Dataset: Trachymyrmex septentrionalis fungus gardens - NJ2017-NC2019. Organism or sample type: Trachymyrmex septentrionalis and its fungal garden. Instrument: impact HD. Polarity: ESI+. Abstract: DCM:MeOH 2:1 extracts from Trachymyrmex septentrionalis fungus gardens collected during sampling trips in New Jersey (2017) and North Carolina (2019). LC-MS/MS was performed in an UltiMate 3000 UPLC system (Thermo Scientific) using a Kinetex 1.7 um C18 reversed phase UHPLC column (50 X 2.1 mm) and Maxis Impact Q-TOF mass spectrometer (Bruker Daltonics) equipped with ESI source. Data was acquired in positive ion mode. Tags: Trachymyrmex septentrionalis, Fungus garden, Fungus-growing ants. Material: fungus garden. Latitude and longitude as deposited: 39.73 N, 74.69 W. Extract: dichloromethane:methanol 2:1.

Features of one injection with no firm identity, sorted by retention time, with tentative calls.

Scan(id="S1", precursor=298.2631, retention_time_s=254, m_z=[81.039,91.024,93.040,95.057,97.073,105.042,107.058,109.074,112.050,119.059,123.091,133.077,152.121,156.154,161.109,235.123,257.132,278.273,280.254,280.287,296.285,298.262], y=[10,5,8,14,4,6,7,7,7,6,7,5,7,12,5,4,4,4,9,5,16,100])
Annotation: No formula scored well. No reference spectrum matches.

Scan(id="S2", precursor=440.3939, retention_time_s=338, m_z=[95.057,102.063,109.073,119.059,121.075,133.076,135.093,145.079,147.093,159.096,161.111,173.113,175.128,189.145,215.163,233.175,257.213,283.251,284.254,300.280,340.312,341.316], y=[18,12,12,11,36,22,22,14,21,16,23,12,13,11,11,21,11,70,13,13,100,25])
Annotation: Low-mass fragments fit 133.076 C8H9N2+. No formula scored well. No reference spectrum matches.

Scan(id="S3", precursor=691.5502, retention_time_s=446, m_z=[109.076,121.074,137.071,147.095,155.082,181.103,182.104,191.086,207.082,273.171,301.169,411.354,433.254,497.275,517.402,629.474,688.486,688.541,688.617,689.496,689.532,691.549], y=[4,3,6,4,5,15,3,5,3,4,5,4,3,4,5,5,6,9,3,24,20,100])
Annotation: Low-mass fragments fit 137.071 C7H9N2O+, 109.076 C6H9N2+. No formula scored well. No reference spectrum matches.

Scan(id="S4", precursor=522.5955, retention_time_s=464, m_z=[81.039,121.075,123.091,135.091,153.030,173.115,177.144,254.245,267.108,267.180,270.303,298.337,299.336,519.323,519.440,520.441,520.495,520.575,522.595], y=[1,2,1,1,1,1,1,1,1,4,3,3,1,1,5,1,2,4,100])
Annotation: Low-mass fragments fit 135.091 C8H11N2+, 123.091 C7H11N2+. No formula scored well. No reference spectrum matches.

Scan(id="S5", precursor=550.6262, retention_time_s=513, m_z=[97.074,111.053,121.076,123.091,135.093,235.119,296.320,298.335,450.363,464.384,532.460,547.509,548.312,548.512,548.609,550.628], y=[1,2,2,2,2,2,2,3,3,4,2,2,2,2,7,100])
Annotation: Low-mass fragments fit 123.091 C7H11N2+, 121.076 C7H9N2+. No formula scored well. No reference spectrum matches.
